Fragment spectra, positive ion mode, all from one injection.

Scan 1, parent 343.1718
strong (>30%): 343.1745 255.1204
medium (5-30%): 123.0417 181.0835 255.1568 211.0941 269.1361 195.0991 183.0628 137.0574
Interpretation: Tentative formulas, best first: C15H28NaO7+ (96% of fragment height). RT = 256 s

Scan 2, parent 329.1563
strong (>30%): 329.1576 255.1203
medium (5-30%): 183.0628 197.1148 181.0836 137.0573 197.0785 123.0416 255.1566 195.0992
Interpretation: Tentative formulas, best first: C14H26NaO7+ (100% of fragment height). Mass differences fit C2H2O3 to 255.1566, C5H8O4 to 197.1148. RT = 262 s

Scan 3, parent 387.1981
strong (>30%): 387.2005 [C17H32NaO8+ precursor] 195.0993 [C9H16NaO3+ loss of C8H16O5] 313.1624 [C14H26NaO6+ loss of C3H6O2]
medium (5-30%): 255.1204 [C11H20NaO5+ loss of C6H12O3] 183.0628 [C7H12NaO4+] 181.0836 [C8H14NaO3+] 255.1569 [C12H24NaO4+ loss of C5H8O4] 327.2142 313.1970 137.0574 [C6H10NaO2+]
Interpretation: Ion C17H32NaO8+, likely [M+Na]+ of C17H32O8; structure open. RT = 263 s

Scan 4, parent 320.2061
strong (>30%): 113.0596 [C6H9O2+] 264.0501 127.0754 [C7H11O2+ loss of C8H19NO4]
medium (5-30%): 97.0647 [C6H9O+] 99.0438 [C5H7O2+] 167.1073 [C10H15O2+ loss of C5H15NO4] 123.0806 [C8H11O+ loss of C7H19NO5] 263.0465 125.0961 [C8H13O+ loss of C7H17NO5] 99.0803 [C6H11O+]
Interpretation: Ion C15H30NO6+, likely [M+NH4]+ of C15H26O6; structure open. RT = 267 s

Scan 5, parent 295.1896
strong (>30%): 295.1878 [C17H27O4+ precursor]
medium (5-30%): 221.1154 237.1099 137.0960 [C9H13O+ loss of C8H14O3] 123.0805 [C8H11O+ loss of C9H16O3] 277.2154 99.0438 [C5H7O2+ loss of C12H20O2] 277.1407 278.2194 237.1461
Interpretation: Tentative composition C17H27O4+. A better scan would help confirm this. RT = 275 s

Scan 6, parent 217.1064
strong (>30%): 217.1072 [C10H17O5+ precursor] 155.0705 [C8H11O3+ loss of C2H6O2] 173.0810 [C8H13O4+ loss of C2H4O]
medium (5-30%): 111.0440 [C6H7O2+ loss of C4H10O3] 199.0968 [C10H15O4+ loss of H2O] 161.0961 175.1119
weak (<5%): 200.1282 161.0598 189.0911
Interpretation: Tentative composition C10H17O5+. The call may need more than this one scan. RT = 280 s.
Structure candidates, most likely first: Lactone G (AA-DEG), O=C1CCCCC(=O)OCCOCCO1 as [M+H]+, p=0.27; bis(2-hydroxyethyl) hexanedioate, O=C(CCCCC(=O)OCCO)OCCO as [M+H-H2O]+, p=0.11; something else, p=0.62

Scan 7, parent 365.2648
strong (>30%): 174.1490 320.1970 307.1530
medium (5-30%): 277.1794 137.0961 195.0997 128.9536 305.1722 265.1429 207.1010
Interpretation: Fragments with one fitting formula: 174.1490 C9H20NO2+, 137.0961 C9H13O+. RT = 282 s

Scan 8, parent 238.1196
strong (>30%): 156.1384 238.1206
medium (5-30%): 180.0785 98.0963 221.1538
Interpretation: Tentative formulas, best first: C9H21NO4P+ (90% of fragment height). Fragments with one fitting formula: 156.1384 C9H18NO+, 98.0963 C6H12N+. RT = 295 s

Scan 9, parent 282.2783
strong (>30%): 282.2795 [C18H36NO+ precursor] 247.2425 [C18H31+ loss of H2O + NH3] 265.2531 [C18H33O+ loss of NH3]
medium (5-30%): 250.1783 135.1170 [C10H15+ loss of C8H21NO] 97.1011 [C7H13+ loss of C11H23NO] 111.1169 [C8H15+ loss of C10H21NO] 149.1328 [C11H17+ loss of C7H19NO] 114.0914 [C6H12NO+ loss of C12H24] 109.1012 [C8H13+ loss of C10H23NO]
Interpretation: Tentatively the lipid FA 18:1 amide (C18H35NO, [M+H]+). RT = 309 s

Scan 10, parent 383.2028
strong (>30%): 251.1257 [C12H20NaO4+ loss of C6H12O3] 309.1672 [C15H26NaO5+ loss of C3H6O2] 193.0836 [C9H14NaO3+ loss of C9H18O4]
medium (5-30%): 323.1829 [C16H28NaO5+ loss of C2H4O2] 195.0991 [C9H16NaO3+ loss of C9H16O4] 137.0574 [C6H10NaO2+] 295.1512 [C14H24NaO5+ loss of C4H8O2] 183.0629 [C7H12NaO4+] 181.0838 [C8H14NaO3+] 265.1408 [C13H22NaO4+ loss of C5H10O3]
Interpretation: Ion C18H32NaO7+, likely [M+Na]+ of C18H32O7; structure open. RT = 310 s

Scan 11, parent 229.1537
strong (>30%): 155.0705 [C8H11O3+ loss of C3H10N2] 229.1554 [C11H21N2O3+ precursor]
medium (5-30%): 169.1337 [C9H17N2O+ loss of C2H4O2] 127.0389 [C6H7O3+ loss of C5H14N2] 96.0806 [C6H10N+ loss of C5H11NO3] 193.1227 201.1281 154.1225 [C9H16NO+ loss of C2H5NO2] 210.1845 211.1886
Interpretation: Composition C11H21N2O3+; not identified further. A better scan would help confirm this. RT = 311 s

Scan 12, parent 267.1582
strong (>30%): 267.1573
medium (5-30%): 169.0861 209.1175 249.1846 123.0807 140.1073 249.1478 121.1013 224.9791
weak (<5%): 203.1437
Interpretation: Mass differences fit H2O to 249.1478, CH2O2 + H2O to 203.1437, C6H10O4 to 121.1013. Fragments with one fitting formula: 123.0807 C8H11O+, 121.1013 C9H13+. RT = 320 s

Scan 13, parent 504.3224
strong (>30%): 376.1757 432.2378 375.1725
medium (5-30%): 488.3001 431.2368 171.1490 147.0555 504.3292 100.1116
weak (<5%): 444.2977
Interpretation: Tentative composition C29H47NO4P+. Another ion of the same compound would help confirm this. Much of the strong signal is not assigned to this ion. RT = 322 s

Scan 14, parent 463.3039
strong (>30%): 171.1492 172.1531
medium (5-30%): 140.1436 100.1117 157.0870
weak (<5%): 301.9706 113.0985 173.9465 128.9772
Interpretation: Fragments with one fitting formula: 171.1492 C9H19N2O+, 140.1436 C9H18N+, 100.1117 C6H14N+. RT = 325 s

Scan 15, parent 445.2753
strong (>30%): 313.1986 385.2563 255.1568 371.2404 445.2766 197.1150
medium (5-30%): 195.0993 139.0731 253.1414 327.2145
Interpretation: Mass differences fit C2H4O2 to 385.2563. RT = 328 s

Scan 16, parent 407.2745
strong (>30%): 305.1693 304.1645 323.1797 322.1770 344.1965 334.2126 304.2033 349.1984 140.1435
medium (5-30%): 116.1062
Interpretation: Fragments with one fitting formula: 140.1435 C9H18N+. RT = 329 s

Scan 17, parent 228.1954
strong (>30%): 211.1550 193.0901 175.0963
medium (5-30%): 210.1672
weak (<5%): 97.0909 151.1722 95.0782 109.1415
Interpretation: Composition C13H26NO2+; not identified further. A better scan would help confirm this. Much of the strong signal is not assigned to this ion. RT = 337 s

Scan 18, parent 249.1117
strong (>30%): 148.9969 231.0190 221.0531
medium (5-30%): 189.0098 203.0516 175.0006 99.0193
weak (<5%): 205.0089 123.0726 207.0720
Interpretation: Composition C14H17O4+; not identified further. A better scan would help confirm this. Much of the strong signal is not assigned to this ion. RT = 343 s

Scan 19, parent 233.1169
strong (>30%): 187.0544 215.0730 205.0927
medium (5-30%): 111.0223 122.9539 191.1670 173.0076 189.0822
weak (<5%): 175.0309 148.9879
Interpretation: Composition C14H17O3+; not identified further. A better scan would help confirm this. Much of the strong signal is not assigned to this ion. RT = 345 s

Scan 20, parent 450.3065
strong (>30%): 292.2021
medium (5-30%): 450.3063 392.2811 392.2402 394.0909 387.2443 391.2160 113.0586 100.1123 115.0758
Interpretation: Fragments with one fitting formula: 115.0758 C6H11O2+, 100.1123 C6H14N+. RT = 346 s

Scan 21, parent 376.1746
strong (>30%): 320.1128 [C16H18NO6+ loss of C4H8] 376.1724 [C20H26NO6+ precursor] 319.1092 263.0469 264.0504 [C12H10NO6+ loss of C8H16]
medium (5-30%): 359.2334 320.2193 292.1754
weak (<5%): 358.2143 291.1697
Interpretation: Tentative composition C20H26NO6+. A better scan would help confirm this. RT = 350 s

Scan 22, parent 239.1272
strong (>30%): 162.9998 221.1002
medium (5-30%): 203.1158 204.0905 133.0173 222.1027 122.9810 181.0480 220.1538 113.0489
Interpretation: Tentative composition C13H19O4+. A better scan would help confirm this. Much of the strong signal is not assigned to this ion. RT = 358 s

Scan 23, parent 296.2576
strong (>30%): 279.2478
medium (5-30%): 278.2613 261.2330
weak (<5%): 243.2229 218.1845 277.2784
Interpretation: Composition C18H34NO2+; not identified further. A better scan would help confirm this. Much of the strong signal is not assigned to this ion. RT = 362 s

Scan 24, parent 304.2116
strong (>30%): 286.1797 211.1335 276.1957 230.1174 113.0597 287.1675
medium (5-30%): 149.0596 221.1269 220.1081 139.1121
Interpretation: Fragments with one fitting formula: 139.1121 C9H15O+, 113.0597 C6H9O2+. RT = 371 s

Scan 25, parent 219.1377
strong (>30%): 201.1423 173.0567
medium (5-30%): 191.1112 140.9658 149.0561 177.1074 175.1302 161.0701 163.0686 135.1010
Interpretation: Composition C14H19O2+; not identified further. A better scan would help confirm this. Much of the strong signal is not assigned to this ion. RT = 376 s

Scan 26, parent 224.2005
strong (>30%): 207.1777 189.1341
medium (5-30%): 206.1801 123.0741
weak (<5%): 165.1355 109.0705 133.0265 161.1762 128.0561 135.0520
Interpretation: Composition C14H26NO+; not identified further. A better scan would help confirm this. RT = 378 s

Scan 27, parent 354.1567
strong (>30%): 354.1582 [C17H25ClN3O3+ precursor]
medium (5-30%): 103.0752 [C5H11O2+]
weak (<5%): 270.1005 [C12H17ClN3O2+ loss of C5H8O] 336.1470 [C17H23ClN3O2+ loss of H2O] 164.1069 [C10H14NO+ loss of C7H11ClN2O2] 280.0844 [C13H15ClN3O2+ loss of C4H10O] 271.0846 [C12H16ClN2O3+ loss of C5H9N] 336.2173
Interpretation: Tentative composition C17H25ClN3O3+. RT = 386 s

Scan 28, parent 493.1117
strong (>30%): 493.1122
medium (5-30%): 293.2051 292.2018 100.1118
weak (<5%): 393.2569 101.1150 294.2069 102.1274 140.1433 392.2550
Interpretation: Fragments with one fitting formula: 140.1433 C9H18N+, 102.1274 C6H16N+, 100.1118 C6H14N+. RT = 394 s

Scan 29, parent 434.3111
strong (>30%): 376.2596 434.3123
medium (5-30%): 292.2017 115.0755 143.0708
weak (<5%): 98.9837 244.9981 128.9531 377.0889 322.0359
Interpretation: Fragments with one fitting formula: 143.0708 C7H11O3+, 115.0755 C6H11O2+. RT = 408 s

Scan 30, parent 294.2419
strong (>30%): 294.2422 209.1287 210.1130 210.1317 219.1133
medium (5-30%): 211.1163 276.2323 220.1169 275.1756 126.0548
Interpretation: Composition C18H32NO2+; not identified further. A better scan would help confirm this. RT = 432 s

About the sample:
Source: Homo sapiens
MS platform: LTQ Orbitrap Velos
Sample metadata: method: lipidomics, positive mode; treatment: MERS-CoV delta4b mutant infection; time: 18 hours; material: Calu-3 2B4 cells
Project: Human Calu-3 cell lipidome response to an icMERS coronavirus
